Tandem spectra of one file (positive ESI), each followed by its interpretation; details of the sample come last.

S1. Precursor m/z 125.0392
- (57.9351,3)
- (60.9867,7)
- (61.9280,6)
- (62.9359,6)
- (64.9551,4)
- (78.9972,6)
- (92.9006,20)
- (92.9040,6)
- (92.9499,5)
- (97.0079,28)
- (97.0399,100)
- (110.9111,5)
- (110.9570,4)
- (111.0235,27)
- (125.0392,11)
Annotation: Mass differences fit C2H4 to 97.0079. Eluted at 34.1 min.

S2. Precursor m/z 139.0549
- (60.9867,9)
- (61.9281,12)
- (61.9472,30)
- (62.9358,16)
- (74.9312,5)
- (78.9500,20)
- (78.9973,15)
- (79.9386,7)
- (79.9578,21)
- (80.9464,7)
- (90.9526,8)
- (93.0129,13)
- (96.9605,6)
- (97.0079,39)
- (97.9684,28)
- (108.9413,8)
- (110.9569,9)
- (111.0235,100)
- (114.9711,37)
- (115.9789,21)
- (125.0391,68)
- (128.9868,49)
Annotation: Mass differences fit C2H4 to 111.0235, C3H6 to 97.0079, C2H6O to 93.0129. Eluted at 34.1 min.

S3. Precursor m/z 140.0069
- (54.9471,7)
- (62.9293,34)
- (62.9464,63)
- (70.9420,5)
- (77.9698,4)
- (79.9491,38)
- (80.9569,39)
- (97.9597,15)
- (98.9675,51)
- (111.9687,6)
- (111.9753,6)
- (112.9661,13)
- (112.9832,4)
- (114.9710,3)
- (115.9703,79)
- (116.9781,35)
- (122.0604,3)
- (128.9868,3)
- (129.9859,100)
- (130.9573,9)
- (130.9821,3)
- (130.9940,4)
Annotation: Likely inorganic or metal-containing ion. Eluted at 34.2 min.

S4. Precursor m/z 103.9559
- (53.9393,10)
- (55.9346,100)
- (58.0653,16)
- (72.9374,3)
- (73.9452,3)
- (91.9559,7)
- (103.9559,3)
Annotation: Likely inorganic or metal-containing ion. Eluted at 34.3 min.

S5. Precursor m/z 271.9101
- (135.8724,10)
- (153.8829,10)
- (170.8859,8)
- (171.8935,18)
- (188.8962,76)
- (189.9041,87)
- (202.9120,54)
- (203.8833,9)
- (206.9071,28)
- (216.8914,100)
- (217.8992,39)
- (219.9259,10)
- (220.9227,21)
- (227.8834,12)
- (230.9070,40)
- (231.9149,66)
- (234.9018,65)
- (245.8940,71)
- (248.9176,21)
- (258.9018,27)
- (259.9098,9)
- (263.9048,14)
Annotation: Likely inorganic or metal-containing ion. Eluted at 34.5 min.

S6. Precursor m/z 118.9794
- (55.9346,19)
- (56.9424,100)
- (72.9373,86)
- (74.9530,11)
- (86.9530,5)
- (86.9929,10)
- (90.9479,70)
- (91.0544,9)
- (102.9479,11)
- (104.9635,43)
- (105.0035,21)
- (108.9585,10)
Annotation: Likely inorganic or metal-containing ion. Eluted at 34.7 min.

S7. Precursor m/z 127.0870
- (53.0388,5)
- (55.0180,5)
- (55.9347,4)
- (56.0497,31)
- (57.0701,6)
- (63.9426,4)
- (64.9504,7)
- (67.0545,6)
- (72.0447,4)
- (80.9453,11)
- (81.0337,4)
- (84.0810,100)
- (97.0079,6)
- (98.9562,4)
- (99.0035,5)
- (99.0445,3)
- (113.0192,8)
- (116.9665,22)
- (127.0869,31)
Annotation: Ion C6H11N2O+, likely [M+H]+ of C6H10N2O; structure open. Eluted at 35.1 min.
Peaks: 53.0388 = C4H5+ (C2H6N2O lost); 55.0180 = C3H3O+ (C3H8N2 lost); 56.0497 = C3H6N+ (C3H5NO lost); 57.0701 = C4H9+ (C2H2N2O lost); 67.0545 = C5H7+ (CH4N2O lost); 81.0337 = C5H5O+ (CH6N2 lost); 84.0810 = C5H10N+ (HNCO lost); 127.0869 = C6H11N2O+ precursor
Possible structures for C6H10N2O [M+H]+ (probability): 0.14 C=CC1NC(=O)NC1C (in silico); 0.11 4-ethyl-5,6-dihydro-1H-pyrimidin-2-one, CCC1=NC(=O)NCC1; 0.06 5-ethyl-3,4-dihydro-1H-pyrimidin-2-one, CCC1=CNC(=O)NC1; 0.04 5,6-dimethyl-3,4-dihydro-1H-pyrimidin-2-one, CC1=C(C)NC(=O)NC1; 0.03 3,3a,4,5,6,6a-hexahydro-1H-cyclopenta[d]imidazol-2-one, O=C1NC2CCCC2N1; 0.62 other

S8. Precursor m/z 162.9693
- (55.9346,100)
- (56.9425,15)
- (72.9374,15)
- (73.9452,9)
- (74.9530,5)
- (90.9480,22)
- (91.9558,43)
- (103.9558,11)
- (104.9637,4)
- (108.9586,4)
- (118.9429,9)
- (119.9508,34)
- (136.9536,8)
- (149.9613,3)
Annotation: Likely inorganic or metal-containing ion. Eluted at 35.1 min.

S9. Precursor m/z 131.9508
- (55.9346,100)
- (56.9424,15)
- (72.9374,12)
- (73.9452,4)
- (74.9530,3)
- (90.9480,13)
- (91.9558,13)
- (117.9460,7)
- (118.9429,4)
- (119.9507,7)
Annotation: Likely inorganic or metal-containing ion. Eluted at 35.2 min.

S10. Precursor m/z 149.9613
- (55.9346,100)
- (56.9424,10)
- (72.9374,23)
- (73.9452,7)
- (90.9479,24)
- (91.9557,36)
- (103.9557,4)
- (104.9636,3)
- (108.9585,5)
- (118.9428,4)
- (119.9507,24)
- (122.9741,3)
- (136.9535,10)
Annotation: Likely inorganic or metal-containing ion. Eluted at 35.4 min.

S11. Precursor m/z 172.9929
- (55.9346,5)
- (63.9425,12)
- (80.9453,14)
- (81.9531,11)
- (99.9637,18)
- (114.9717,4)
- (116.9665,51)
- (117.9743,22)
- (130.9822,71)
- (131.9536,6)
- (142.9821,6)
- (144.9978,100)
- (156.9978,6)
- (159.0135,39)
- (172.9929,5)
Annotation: Likely inorganic or metal-containing ion. Eluted at 35.6 min.

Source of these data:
Instrument: Orbitrap ID-X
Preparation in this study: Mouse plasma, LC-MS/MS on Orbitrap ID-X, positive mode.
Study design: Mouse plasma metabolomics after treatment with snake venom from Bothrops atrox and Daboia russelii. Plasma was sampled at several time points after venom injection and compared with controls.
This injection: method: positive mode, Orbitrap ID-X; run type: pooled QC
Data set: Snake Metabolomics bothrops Daboia
